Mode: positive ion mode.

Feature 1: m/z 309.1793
# +++, >50%
209.1276 [C11H17N2O2+ loss of C5H8O2] / 309.1803 [C16H25N2O4+ precursor]
# +, <10%
109.0756 [C6H9N2+] / 147.0908 [C9H11N2+ loss of C7H14O4] / 191.1156 [C11H15N2O+ loss of C5H10O3] / 193.0958 [C10H13N2O2+ loss of C6H12O2] / 210.1316 / 211.1046 [C10H15N2O3+ loss of C6H10O]
-> Tentative composition C16H25N2O4+. RT 157 s.

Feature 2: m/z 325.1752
# +++, >50%
325.1756 [C16H25N2O5+ precursor]
# ++, 10-50%
130.0841 [C6H12NO2+ loss of C10H13NO3] / 207.1107 [C11H15N2O2+ loss of C5H10O3] / 208.0247 / 225.1214 [C11H17N2O3+ loss of C5H8O2] / 226.1279
# +, <10%
84.0817 / 120.0814 / 125.0725 / 307.1621 [C16H23N2O4+ loss of H2O]
-> Tentative composition C16H25N2O5+. A better scan would help confirm this. RT 163 s.

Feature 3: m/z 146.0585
# +++, >50%
128.0483 [C9H6N+ loss of H2O]
# ++, 10-50%
129.0465 / 146.0588 [C9H8NO+ precursor]
# +, <10%
77.0385 [C6H5+ loss of C3H3NO] / 101.0348
-> Tentative composition C9H8NO+. RT 172 s.

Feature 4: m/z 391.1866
# +++, >50%
391.1861 [C20H27N2O6+ precursor]
# ++, 10-50%
273.1214 [C15H17N2O3+ loss of C5H10O3] / 291.1325 [C15H19N2O4+ loss of C5H8O2]
# +, <10%
129.1016 [C6H13N2O+] / 245.1280 [C14H17N2O2+ loss of C6H10O4] / 274.1241
-> Tentative composition C20H27N2O6+. RT 175 s.

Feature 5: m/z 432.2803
# +++, >50%
89.0586 [C4H9O2+] / 133.0845 [C6H13O3+]
# ++, 10-50%
89.0434 / 221.1349 [C10H21O5+]
-> Tentatively Nonaethylene glycol, OCCOCCOCCOCCOCCOCCOCCOCCOCCO (C18H38O10, [M+NH4]+). Likely class: Organooxygen compounds. A better scan would help confirm this. RT 178 s.
Chance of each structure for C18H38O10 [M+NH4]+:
- Nonaethylene glycol, OCCOCCOCCOCCOCCOCCOCCOCCOCCO: 0.68
- other: 0.32

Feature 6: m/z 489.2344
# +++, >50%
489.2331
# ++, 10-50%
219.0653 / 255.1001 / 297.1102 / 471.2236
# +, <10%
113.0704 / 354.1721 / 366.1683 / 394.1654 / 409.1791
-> By mass alone: 113.0704 C5H9N2O+. Formula candidates: C29H33N2O5+, score 0.26. RT 185 s.

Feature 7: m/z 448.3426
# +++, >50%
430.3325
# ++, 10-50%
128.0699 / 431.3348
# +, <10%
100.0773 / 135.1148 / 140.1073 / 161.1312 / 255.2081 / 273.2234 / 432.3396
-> The ion is C27H46NO4+. A better scan would help confirm this. RT 252 s.

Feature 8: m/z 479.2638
# +++, >50%
99.0430 [C5H7O2+] / 247.1671 [C16H23O2+] / 425.2318 [C26H33O5+ loss of 3 H2O]
# ++, 10-50%
183.1155 [C14H15+] / 197.1312 [C15H17+] / 225.1266 [C16H17O+] / 239.1411 [C17H19O+] / 407.2175 [C26H31O4+ loss of H8O4] / 433.2606 / 461.2521 [C26H37O7+ loss of H2O]
-> Likely formula C26H38O8 ([M+H]+, ion C26H39O8+). RT 253 s.
Chance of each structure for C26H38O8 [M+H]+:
- C=C1CC2C(C)(CCC(=O)O)C(C(C)(C)O)CCC2(C)C2C(=O)OC(C)(C(=O)OC)C(=O)C12C: 0.18
- C=C1CC2C(C)(CCC(=O)O)C(C(C)(C)O)CCC2(C)C2(C(=O)OC)C(=O)C(C)(O)C(=O)C12C: 0.04
- other: 0.78

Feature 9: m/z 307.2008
# +++, >50%
122.0948 [C8H12N+ loss of C9H15NO3] / 182.1164 [C10H16NO2+ loss of C7H11NO]
# ++, 10-50%
164.1073 / 183.1180 / 247.1794 [C15H23N2O+ loss of C2H4O2]
# +, <10%
108.0809 [C7H10N+ loss of C10H17NO3] / 123.1003 / 126.0913 [C7H12NO+ loss of C10H15NO2] / 136.1127 / 180.1002 [C10H14NO2+ loss of C7H13NO]
-> Tentative composition C17H27N2O3+. RT 260 s.

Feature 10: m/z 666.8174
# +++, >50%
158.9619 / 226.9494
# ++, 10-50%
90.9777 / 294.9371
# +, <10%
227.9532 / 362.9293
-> Reads as inorganic or metal-containing ion. RT 702 s.

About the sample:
Species: Homo sapiens
Acquired on: impact
Material: feces
Clinical group: Crohn's disease
Treatment: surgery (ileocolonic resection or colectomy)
Dataset: SEED Grants - IBD Fecal
MassIVE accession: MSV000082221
